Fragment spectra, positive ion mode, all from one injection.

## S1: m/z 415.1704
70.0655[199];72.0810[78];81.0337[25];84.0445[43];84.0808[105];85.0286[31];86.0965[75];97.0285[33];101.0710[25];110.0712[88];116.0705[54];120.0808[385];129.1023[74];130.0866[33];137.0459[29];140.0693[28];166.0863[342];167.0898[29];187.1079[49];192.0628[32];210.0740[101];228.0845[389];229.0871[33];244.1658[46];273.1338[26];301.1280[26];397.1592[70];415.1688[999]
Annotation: Mass differences fit H2O to 397.1592. Small ions: 120.0808 C8H10N+, 86.0965 C5H12N+, 84.0808 C5H10N+, 72.0810 C4H10N+, 70.0655 C4H8N+. Often a marker: 120.0808 (phenylalanine immonium), 86.0965 (leucine or isoleucine immonium), 84.0808 (lysine or pipecolate immonium); isomers are possible. Candidate ion formulas, none certain: C18H27N2O9+ (92% of fragment height). If right, neutral C18H26N2O9, [M+H]+. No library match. It comes off at 0.5 min.

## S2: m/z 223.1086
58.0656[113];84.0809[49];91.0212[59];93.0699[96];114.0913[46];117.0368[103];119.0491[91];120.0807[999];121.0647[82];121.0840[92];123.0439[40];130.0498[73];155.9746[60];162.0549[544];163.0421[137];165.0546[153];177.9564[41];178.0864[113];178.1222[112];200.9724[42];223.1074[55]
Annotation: Mass differences fit CH3NO to 178.0864. Ion formula probably C11H15N2O3+. Likely class: Carboxylic acids and derivatives. (p = 0.66). It comes off at 0.6 min.

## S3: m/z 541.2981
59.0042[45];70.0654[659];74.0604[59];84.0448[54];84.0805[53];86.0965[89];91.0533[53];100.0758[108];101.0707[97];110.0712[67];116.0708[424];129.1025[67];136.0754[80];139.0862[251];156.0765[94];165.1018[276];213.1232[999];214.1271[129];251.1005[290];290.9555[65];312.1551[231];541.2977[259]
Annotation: Small ions: 129.1025 C6H13N2O+, 116.0708 C5H10NO2+, 101.0707 C4H9N2O+, 86.0965 C5H12N+, 70.0654 C4H8N+. Often a marker: 70.0654 (proline immonium); isomers are possible. No formula scored well. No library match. It comes off at 0.7 min.

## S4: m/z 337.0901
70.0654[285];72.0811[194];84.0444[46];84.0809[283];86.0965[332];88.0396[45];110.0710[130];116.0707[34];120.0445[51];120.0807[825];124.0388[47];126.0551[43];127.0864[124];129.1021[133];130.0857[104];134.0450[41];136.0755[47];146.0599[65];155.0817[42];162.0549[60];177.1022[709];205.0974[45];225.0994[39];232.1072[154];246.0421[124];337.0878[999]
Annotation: Small ions: 120.0807 C8H10N+, 86.0965 C5H12N+, 84.0809 C5H10N+, 72.0811 C4H10N+, 70.0654 C4H8N+. Often a marker: 120.0807 (phenylalanine immonium), 86.0965 (leucine or isoleucine immonium), 84.0809 (lysine or pipecolate immonium); isomers are possible. Candidate ion formulas, none certain: C10H18N4O7P+ (95% of fragment height). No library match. It comes off at 0.7 min.

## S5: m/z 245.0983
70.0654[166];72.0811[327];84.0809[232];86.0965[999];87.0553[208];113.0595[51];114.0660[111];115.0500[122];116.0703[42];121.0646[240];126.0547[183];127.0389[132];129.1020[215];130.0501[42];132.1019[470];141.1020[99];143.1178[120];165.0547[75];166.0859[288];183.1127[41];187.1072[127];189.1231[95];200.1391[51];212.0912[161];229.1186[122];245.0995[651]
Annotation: No formula scored well. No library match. It comes off at 0.8 min.

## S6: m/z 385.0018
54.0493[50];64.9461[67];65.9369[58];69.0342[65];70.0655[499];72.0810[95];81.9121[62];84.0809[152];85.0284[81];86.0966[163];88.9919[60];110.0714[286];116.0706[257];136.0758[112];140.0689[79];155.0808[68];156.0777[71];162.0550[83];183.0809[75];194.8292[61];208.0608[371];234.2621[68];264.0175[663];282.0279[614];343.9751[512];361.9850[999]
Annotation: Small ions: 116.0706 C5H10NO2+, 86.0966 C5H12N+, 84.0809 C5H10N+, 72.0810 C4H10N+, 70.0655 C4H8N+. Often a marker: 86.0966 (leucine or isoleucine immonium), 84.0809 (lysine or pipecolate immonium), 70.0655 (proline immonium); isomers are possible. No formula scored well. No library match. It comes off at 1.2 min.

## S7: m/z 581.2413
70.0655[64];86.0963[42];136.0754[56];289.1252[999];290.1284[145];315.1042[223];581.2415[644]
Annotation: Ion formula probably C24H38N4NaO11+. This ion alone may not settle the call. (p = 0.62). It comes off at 1.4 min.

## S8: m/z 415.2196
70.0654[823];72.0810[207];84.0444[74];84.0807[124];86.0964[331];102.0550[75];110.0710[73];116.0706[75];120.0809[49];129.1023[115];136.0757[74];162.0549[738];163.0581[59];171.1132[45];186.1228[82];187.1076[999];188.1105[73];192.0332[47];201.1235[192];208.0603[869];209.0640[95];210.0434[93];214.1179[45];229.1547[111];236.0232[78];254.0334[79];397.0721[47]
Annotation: Small ions: 116.0706 C5H10NO2+, 86.0964 C5H12N+, 84.0807 C5H10N+, 72.0810 C4H10N+, 70.0654 C4H8N+. Often a marker: 86.0964 (leucine or isoleucine immonium), 70.0654 (proline immonium); isomers are possible. No formula scored well. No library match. It comes off at 1.5 min.

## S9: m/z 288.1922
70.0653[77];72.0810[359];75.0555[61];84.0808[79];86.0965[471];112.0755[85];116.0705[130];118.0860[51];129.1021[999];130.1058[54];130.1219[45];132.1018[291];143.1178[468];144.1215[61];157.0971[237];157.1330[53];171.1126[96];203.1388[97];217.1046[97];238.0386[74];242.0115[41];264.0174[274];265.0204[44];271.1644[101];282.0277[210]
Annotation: Likely formula C13H25N3O4 ([M+H]+, ion C13H26N3O4+). (p = 0.89). It comes off at 1.7 min.

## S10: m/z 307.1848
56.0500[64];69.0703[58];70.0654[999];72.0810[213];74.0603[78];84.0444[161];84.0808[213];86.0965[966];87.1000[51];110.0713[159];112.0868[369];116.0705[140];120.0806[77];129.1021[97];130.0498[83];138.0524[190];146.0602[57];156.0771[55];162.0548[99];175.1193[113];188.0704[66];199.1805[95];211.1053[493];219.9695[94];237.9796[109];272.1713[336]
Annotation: Small ions: 86.0965 C5H12N+, 84.0808 C5H10N+, 84.0444 C4H6NO+, 72.0810 C4H10N+, 70.0654 C4H8N+. Often a marker: 86.0965 (leucine or isoleucine immonium), 84.0808 (lysine or pipecolate immonium), 84.0444 (glutamate or glutamine fragment); isomers are possible. No formula scored well. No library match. It comes off at 1.7 min.

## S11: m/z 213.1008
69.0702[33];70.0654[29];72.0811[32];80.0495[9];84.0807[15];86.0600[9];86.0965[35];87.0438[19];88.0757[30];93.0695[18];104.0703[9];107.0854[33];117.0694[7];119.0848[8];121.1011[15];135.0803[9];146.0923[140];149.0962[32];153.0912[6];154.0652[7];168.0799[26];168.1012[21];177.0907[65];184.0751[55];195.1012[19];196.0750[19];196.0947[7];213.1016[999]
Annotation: Mass differences fit NH3 to 196.0750, CH3NO to 168.0799, C2H8NO4P to 72.0811. Small ions: 107.0854 C8H11+, 88.0757 C4H10NO+, 86.0965 C5H12N+, 72.0811 C4H10N+, 69.0702 C5H9+. No formula scored well. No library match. It comes off at 1.8 min.

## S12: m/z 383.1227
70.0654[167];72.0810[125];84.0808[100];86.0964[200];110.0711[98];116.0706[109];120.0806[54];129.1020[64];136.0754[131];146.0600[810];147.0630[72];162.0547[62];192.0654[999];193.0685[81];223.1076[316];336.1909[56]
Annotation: Likely formula C10H9NO3 ([2M+H]+, ion C20H19N2O6+). This ion alone may not settle the call. (p = 0.80). It comes off at 2.0 min.

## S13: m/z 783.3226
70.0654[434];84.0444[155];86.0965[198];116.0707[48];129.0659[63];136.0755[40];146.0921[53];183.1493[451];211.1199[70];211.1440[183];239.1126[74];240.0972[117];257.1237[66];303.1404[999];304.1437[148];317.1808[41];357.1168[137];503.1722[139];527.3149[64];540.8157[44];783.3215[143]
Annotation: Small ions: 146.0921 C5H12N3O2+, 86.0965 C5H12N+, 84.0444 C4H6NO+, 70.0654 C4H8N+. Often a marker: 86.0965 (leucine or isoleucine immonium), 84.0444 (glutamate or glutamine fragment), 70.0654 (proline immonium); isomers are possible. No formula scored well. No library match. It comes off at 2.1 min.

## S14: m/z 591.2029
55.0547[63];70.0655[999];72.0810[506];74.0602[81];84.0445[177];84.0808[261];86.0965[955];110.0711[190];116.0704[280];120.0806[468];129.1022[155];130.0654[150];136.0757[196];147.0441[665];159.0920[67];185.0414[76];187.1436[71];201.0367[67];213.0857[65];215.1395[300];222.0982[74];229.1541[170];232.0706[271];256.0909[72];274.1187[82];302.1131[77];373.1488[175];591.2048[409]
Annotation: Small ions: 120.0806 C8H10N+, 116.0704 C5H10NO2+, 86.0965 C5H12N+, 72.0810 C4H10N+, 70.0655 C4H8N+. Often a marker: 120.0806 (phenylalanine immonium), 86.0965 (leucine or isoleucine immonium), 70.0655 (proline immonium); isomers are possible. No formula scored well. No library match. It comes off at 2.5 min.

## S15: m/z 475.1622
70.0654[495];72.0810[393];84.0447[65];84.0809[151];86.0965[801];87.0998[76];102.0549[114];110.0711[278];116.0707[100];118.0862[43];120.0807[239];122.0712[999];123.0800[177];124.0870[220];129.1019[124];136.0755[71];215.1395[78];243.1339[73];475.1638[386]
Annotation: Small ions: 120.0807 C8H10N+, 86.0965 C5H12N+, 84.0809 C5H10N+, 72.0810 C4H10N+, 70.0654 C4H8N+. Often a marker: 120.0807 (phenylalanine immonium), 86.0965 (leucine or isoleucine immonium), 84.0809 (lysine or pipecolate immonium); isomers are possible. No formula scored well. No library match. It comes off at 2.5 min.

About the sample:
Sample origin: Mus musculus
Mass spectrometer: Q Exactive
Preparation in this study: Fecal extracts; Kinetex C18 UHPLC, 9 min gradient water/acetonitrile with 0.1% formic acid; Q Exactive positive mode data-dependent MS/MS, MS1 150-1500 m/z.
Material: feces
Strain: C57BL/6N
Method: C18 UHPLC, Q Exactive, positive mode
Title: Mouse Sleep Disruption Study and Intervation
